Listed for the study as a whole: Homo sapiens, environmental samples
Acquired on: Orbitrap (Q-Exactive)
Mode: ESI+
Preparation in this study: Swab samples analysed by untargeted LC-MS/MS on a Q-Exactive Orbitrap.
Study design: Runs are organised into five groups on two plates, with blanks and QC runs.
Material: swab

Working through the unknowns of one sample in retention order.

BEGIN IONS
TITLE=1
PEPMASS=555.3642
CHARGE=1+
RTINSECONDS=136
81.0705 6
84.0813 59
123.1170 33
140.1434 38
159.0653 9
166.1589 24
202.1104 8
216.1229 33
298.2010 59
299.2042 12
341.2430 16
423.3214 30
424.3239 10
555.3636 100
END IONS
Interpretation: Likely formula C29H50N2O8 ([M+H]+, ion C29H51N2O8+). Confidence 0.88.
Fragment ions: 555.3636 precursor | 423.3214 C24H43N2O4+ | 298.2010 C16H28NO4+ | 216.1229 C10H18NO4+ | 202.1104 C12H14N2O+• | 166.1589 C11H20N+ | 159.0653 C7H11O4+ | 140.1434 C9H18N+ | 84.0813 C5H10N+ | 81.0705 C6H9+

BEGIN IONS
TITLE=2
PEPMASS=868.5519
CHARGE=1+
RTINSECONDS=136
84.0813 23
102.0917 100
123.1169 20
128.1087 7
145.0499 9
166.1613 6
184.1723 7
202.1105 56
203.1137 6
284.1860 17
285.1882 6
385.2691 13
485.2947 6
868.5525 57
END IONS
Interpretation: Small ions: 102.0917 C5H12NO+, 84.0813 C5H10N+.

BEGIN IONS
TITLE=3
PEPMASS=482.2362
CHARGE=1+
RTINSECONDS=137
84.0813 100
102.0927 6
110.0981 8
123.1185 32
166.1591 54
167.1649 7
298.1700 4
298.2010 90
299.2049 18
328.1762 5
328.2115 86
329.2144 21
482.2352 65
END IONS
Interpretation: Likely formula C22H37NO9 ([M+Na]+, ion C22H37NNaO9+). Another ion of the same compound would help confirm this. Confidence 0.81.
Fragment ions: 482.2352 precursor | 328.1762 C16H26NO6+ | 166.1591 C11H20N+ | 84.0813 C5H10N+

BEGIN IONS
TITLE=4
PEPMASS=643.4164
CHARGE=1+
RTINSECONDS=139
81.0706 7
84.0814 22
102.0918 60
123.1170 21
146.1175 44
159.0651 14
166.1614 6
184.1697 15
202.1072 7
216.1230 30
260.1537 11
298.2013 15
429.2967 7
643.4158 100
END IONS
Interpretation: Ion formula probably C33H59N2O10+. Confidence 0.59.
Fragment ions: 643.4158 precursor | 429.2967 C22H41N2O6+ | 298.2013 C16H28NO4+ | 260.1537 C15H20N2O2+• | 216.1230 C10H18NO4+ | 202.1072 C9H16NO4+ | 184.1697 C11H22NO+ | 159.0651 C7H11O4+ | 146.1175 C7H16NO2+ | 102.0918 C5H12NO+ | 84.0814 C5H10N+ | 81.0706 C6H9+

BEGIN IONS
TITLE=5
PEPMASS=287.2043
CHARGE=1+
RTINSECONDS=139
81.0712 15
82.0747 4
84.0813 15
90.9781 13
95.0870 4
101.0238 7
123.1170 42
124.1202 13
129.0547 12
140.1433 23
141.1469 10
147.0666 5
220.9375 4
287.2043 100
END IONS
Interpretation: Ion formula probably C15H28NO4+. The selected precursor is its M+1 isotope peak. Confidence 0.63.

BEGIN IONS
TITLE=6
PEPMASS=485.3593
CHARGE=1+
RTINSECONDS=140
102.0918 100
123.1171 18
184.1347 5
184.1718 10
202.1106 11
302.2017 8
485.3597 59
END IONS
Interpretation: [M+H]+ of C26H48N2O6, probably CC1(C)CC(OC(=O)CCC(=O)OC2CC(C)(C)N(CCO)C(C)(C)C2)CC(C)(C)N1CCO. Likely class: Piperidines. Confidence 0.71.
Fragment ions: 485.3597 precursor | 202.1106 C12H14N2O+• | 184.1347 C10H18NO2+ | 102.0918 C5H12NO+
Chance of each structure for C26H48N2O6 [M+H]+: 71% CC1(C)CC(OC(=O)CCC(=O)OC2CC(C)(C)N(CCO)C(C)(C)C2)CC(C)(C)N1CCO | 4% CCON1C(C)(C)CC(OC(=O)CCC(=O)OC2CC(C)(C)N(OCC)C(C)(C)C2)CC1(C)C | 25% none of these

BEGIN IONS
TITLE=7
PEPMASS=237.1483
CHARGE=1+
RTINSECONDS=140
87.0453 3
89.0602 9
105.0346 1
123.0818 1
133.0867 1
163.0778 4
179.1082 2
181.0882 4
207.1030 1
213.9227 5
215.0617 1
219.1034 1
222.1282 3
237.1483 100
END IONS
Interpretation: Ion formula probably C14H21O3+. Confidence 0.68.
Fragment ions: 237.1483 precursor | 207.1030 C12H15O3+ (loss of C2H6) | 179.1082 C11H15O2+ (loss of C3H6O) | 123.0818 C8H11O+ | 105.0346 C7H5O+ | 87.0453 C4H7O2+

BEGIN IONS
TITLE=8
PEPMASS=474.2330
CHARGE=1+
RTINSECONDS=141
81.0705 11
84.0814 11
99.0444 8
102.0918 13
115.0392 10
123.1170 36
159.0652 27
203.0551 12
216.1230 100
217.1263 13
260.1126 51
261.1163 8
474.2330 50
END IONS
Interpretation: Ion formula probably C22H36NO10+. Confidence 0.70.
Fragment ions: 474.2330 precursor | 260.1126 C11H18NO6+ | 216.1230 C10H18NO4+ | 203.0551 C8H11O6+ | 159.0652 C7H11O4+ | 115.0392 C5H7O3+ | 102.0918 C5H12NO+ | 99.0444 C5H7O2+ | 84.0814 C5H10N+ | 81.0705 C6H9+

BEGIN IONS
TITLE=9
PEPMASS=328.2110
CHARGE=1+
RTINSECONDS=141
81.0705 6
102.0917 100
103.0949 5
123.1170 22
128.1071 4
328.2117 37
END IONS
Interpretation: Ranked ion formulas (unconfirmed): C17H30NO5+ (score 0.59, explains 70%). Under C17H30NO5+: peaks explained: 128.1071 C7H14NO+, 102.0917 C5H12NO+, 81.0705 C6H9+.

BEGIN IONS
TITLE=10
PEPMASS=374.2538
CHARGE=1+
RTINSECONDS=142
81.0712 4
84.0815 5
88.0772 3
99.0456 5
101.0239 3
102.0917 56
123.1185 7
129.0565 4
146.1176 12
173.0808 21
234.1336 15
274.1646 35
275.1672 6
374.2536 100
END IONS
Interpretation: Likely formula C19H35NO6 ([M+H]+, ion C19H36NO6+). Confidence 0.83.
Fragment ions: 374.2536 precursor | 274.1646 C13H24NO5+ | 234.1336 C10H20NO5+ | 173.0808 C8H13O4+ | 146.1176 C7H16NO2+ | 102.0917 C5H12NO+ | 101.0239 C4H5O3+ | 84.0815 C5H10N+
Chance of each structure for C19H35NO6 [M+H]+: 9% CCOC(=O)CCC(=O)OCCOCCN1C(C)(C)CC(O)CC1(C)C (in silico) | 4% CCOC(=O)CCC(=O)OC(C)C1C(O)CC(C)(C)N(CCO)C1(C)C | 87% none of these

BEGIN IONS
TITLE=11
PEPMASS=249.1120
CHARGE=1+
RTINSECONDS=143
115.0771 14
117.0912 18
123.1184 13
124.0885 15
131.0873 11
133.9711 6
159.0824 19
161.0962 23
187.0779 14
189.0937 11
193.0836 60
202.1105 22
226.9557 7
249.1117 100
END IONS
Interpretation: Ion formula probably C14H17O4+. Some main peaks are unassigned, so the spectrum may be mixed.

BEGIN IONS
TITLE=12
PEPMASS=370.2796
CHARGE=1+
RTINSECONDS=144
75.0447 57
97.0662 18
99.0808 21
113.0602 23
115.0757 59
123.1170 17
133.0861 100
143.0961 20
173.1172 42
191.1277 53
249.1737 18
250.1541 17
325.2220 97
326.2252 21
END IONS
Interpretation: Likely formula C17H36O7 ([M+NH4]+, ion C17H40NO7+). Confidence 0.76.
Fragment ions: 325.2220 C15H33O7+ (loss of C2H7N) | 191.1277 C9H19O4+ | 173.1172 C9H17O3+ | 133.0861 C6H13O3+ | 115.0757 C6H11O2+ | 113.0602 C6H9O2+ | 99.0808 C6H11O+ | 75.0447 C3H7O2+

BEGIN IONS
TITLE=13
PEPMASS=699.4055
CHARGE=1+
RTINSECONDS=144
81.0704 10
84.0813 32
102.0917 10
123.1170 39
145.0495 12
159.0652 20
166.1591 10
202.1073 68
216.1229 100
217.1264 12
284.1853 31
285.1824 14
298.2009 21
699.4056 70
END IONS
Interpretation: Small ions: 166.1591 C11H20N+, 102.0917 C5H12NO+, 84.0813 C5H10N+, 81.0704 C6H9+.

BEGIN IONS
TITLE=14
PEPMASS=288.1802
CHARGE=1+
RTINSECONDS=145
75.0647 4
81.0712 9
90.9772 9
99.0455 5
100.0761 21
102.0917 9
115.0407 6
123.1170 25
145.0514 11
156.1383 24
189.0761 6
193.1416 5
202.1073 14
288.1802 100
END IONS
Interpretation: Likely formula C14H25NO5 ([M+H]+, ion C14H26NO5+). A better scan would help confirm this. Confidence 0.89.
Fragment ions: 288.1802 precursor | 202.1073 C9H16NO4+ (loss of C5H10O) | 189.0761 C8H13O5+ (loss of C6H13N) | 156.1383 C9H18NO+ | 102.0917 C5H12NO+ | 100.0761 C5H10NO+
Chance of each structure for C14H25NO5 [M+H]+: 7% COC(=O)CCC(=O)OC1CC(C)(C)N(O)C(C)(C)C1 | 5% CC1(C)CC(OC(=O)CCCC(=O)O)CC(C)(C)N1O (in silico) | 5% CC(CC(=O)O)C(=O)OC1CC(C)(C)N(O)C(C)(C)C1 | 83% none of these

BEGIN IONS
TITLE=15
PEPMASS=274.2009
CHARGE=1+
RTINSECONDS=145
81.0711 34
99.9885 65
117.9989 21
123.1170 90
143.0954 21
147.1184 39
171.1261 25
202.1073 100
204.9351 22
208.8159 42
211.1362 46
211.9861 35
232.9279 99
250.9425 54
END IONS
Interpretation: Composition C14H28NO4+; not identified further. A better scan would help confirm this.

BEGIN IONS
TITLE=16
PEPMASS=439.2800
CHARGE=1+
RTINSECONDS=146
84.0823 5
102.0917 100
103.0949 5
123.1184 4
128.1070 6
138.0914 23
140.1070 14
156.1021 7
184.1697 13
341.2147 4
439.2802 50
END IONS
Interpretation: Ranked ion formulas (unconfirmed): C23H39N2O6+ (score 0.65, explains 68%). Under C23H39N2O6+: fragment formulas: 184.1697 C11H22NO+, 156.1021 C8H14NO2+, 140.1070 C8H14NO+, 138.0914 C8H12NO+, 128.1070 C7H14NO+, 102.0917 C5H12NO+.

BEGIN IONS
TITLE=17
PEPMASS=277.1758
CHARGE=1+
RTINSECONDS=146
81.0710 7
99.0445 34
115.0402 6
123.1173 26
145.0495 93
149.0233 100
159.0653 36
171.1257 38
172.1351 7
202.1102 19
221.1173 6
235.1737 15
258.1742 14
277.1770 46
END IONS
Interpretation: Small ions: 99.0445 C5H7O2+.

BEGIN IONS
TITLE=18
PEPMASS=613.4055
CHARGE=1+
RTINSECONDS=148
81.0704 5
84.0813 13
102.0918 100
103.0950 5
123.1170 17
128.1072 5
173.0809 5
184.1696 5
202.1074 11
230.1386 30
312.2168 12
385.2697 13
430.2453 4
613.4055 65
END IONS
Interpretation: Likely formula C32H56N2O9 ([M+H]+, ion C32H57N2O9+). Likely class: Carboxylic acids and derivatives. Confidence 0.75.
Fragment ions: 613.4055 precursor | 430.2453 C21H36NO8+ | 385.2697 C20H37N2O5+ | 312.2168 C17H30NO4+ | 230.1386 C11H20NO4+ | 202.1074 C9H16NO4+ | 184.1696 C11H22NO+ | 173.0809 C8H13O4+ | 128.1072 C7H14NO+ | 102.0918 C5H12NO+ | 84.0813 C5H10N+ | 81.0704 C6H9+
Chance of each structure for C32H56N2O9 [M+H]+: 16% CCOC(=O)CCC(=O)OCCN1C(C)(C)CC(OC(=O)CCC(=O)OC2CC(C)(C)N(CCO)C(C)(C)C2)CC1(C)C (in silico) | 84% none of these

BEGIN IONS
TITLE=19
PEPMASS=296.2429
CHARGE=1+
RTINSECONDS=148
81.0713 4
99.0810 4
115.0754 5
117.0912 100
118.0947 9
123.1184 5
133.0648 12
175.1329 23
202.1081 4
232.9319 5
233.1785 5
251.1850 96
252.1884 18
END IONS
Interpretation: Likely formula C14H30O5 ([M+NH4]+, ion C14H34NO5+). Likely class: Organooxygen compounds. A better scan would help confirm this. Confidence 0.81.
Fragment ions: 251.1850 C12H27O5+ (loss of C2H7N) | 117.0912 C6H13O2+ | 115.0754 C6H11O2+ | 99.0810 C6H11O+
Chance of each structure for C14H30O5 [M+NH4]+: 18% CCOCC(C)OCC(C)OCC(C)OCC(C)O | 5% 2-[2-[2-(2-ethoxypropoxy)propoxy]propoxy]propan-1-ol, CCOC(C)COC(C)COC(C)COC(C)CO | 77% none of these

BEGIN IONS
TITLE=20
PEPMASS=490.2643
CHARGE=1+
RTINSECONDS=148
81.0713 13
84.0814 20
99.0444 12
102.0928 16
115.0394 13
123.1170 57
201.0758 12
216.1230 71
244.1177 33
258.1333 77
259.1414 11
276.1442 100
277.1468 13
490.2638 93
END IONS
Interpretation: Ion formula probably C23H40NO10+. A better scan would help confirm this. Confidence 0.77.
Fragment ions: 490.2638 precursor | 276.1442 C12H22NO6+ | 258.1333 C12H20NO5+ | 244.1177 C11H18NO5+ | 216.1230 C10H18NO4+ | 201.0758 C9H13O5+ | 115.0394 C5H7O3+ | 99.0444 C5H7O2+ | 84.0814 C5H10N+

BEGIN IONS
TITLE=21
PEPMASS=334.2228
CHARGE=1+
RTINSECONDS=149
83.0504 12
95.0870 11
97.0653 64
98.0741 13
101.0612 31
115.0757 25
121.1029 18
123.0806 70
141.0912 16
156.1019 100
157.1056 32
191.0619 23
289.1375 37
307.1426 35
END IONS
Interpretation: Likely formula C16H31NO6 ([M+H]+, ion C16H32NO6+). A better scan would help confirm this. Confidence 0.92.
Fragment ions: 156.1019 C8H14NO2+ | 141.0912 C8H13O2+ | 123.0806 C8H11O+ | 115.0757 C6H11O2+ | 97.0653 C6H9O+ | 83.0504 C5H7O+
Chance of each structure for C16H31NO6 [M+H]+: 12% O=C(O)CNC(=O)CCCCCCCC(O)C(O)CCCCO (in silico) | 88% none of these

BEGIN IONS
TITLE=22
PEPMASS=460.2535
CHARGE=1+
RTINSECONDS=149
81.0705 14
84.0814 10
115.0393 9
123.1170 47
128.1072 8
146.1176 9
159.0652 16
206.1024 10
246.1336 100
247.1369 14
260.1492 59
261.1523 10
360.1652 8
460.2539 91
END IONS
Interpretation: Likely formula C22H37NO9 ([M+H]+, ion C22H38NO9+). A better scan would help confirm this. Confidence 0.74.
Fragment ions: 460.2539 precursor | 360.1652 C16H26NO8+ | 260.1492 C12H22NO5+ | 246.1336 C11H20NO5+ | 206.1024 C8H16NO5+ | 159.0652 C7H11O4+ | 146.1176 C7H16NO2+ | 128.1072 C7H14NO+ | 115.0393 C5H7O3+ | 84.0814 C5H10N+ | 81.0705 C6H9+
Chance of each structure for C22H37NO9 [M+H]+: 13% COC(=O)CCC(=O)OCCOC(=O)CCC(=O)OCCN1C(C)(C)CC(O)CC1(C)C (in silico) | 87% none of these

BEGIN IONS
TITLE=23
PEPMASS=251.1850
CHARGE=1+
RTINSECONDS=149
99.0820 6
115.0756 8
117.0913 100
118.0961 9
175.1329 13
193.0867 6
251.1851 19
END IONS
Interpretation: Likely formula C12H26O5 ([M+H]+, ion C12H27O5+). A better scan would help confirm this. Confidence 0.92.
Fragment ions: 251.1851 precursor | 175.1329 C9H19O3+ (loss of C3H8O2) | 117.0913 C6H13O2+ | 115.0756 C6H11O2+

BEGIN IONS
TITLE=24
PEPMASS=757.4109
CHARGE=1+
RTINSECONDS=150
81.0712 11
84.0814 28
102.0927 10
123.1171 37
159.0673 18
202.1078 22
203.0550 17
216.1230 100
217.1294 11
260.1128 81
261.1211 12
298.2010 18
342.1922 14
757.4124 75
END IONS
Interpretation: Small ions: 84.0814 C5H10N+.

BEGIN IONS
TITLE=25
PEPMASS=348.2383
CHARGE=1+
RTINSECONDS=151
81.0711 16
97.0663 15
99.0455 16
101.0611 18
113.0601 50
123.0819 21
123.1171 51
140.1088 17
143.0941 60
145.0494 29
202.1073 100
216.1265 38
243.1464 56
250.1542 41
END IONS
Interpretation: Likely formula C17H33NO6 ([M+H]+, ion C17H34NO6+). A better scan would help confirm this. Confidence 0.91.
Fragment ions: 202.1073 C9H16NO4+ | 145.0494 C6H9O4+ | 113.0601 C6H9O2+ | 81.0711 C6H9+

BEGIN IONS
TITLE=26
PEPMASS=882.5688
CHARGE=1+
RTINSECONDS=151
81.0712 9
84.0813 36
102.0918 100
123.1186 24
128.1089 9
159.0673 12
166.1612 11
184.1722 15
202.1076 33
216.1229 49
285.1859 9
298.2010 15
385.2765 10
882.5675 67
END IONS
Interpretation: Small ions: 102.0918 C5H12NO+, 84.0813 C5H10N+.

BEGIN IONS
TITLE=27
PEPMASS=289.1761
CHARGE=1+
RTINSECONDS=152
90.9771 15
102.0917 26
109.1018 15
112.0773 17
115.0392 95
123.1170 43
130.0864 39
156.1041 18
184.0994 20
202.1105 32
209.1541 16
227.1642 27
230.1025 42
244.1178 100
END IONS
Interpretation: Likely formula C13H24N2O5 ([M+H]+, ion C13H25N2O5+). A better scan would help confirm this. Confidence 0.72.
Fragment ions: 244.1178 C11H18NO5+ (loss of C2H7N) | 230.1025 C10H16NO5+ (loss of C3H9N) | 202.1105 C12H14N2O+• | 184.0994 C12H12N2+• | 130.0864 C6H12NO2+ | 115.0392 C5H7O3+ | 109.1018 C8H13+ | 102.0917 C5H12NO+

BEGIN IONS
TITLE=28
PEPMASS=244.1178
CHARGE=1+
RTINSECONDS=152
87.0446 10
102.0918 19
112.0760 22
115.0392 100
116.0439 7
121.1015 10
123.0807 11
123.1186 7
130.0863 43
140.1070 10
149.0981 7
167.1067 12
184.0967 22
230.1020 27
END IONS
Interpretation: Ion formula probably C11H18NO5+. Confidence 0.82.
Fragment ions: 184.0967 C9H14NO3+ (loss of C2H4O2) | 167.1067 C10H15O2+ (loss of CH3NO3) | 140.1070 C8H14NO+ | 130.0863 C6H12NO2+ | 123.0807 C8H11O+ | 121.1015 C9H13+ | 115.0392 C5H7O3+ | 112.0760 C6H10NO+ | 102.0918 C5H12NO+ | 87.0446 C4H7O2+
Chance of each structure for C11H17NO5 [M+H]+: 16% COC(=O)CCC(=O)N1C(=O)OCC1C(C)C | 84% none of these

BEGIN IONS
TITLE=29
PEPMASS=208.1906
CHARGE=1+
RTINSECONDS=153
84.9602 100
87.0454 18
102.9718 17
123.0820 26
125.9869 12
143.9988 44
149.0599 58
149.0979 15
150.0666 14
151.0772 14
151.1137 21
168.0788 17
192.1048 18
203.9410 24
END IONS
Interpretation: Ion formula probably C10H26NO3+. This spectrum alone may not be enough to confirm it. Some main peaks are unassigned, so the spectrum may be mixed.
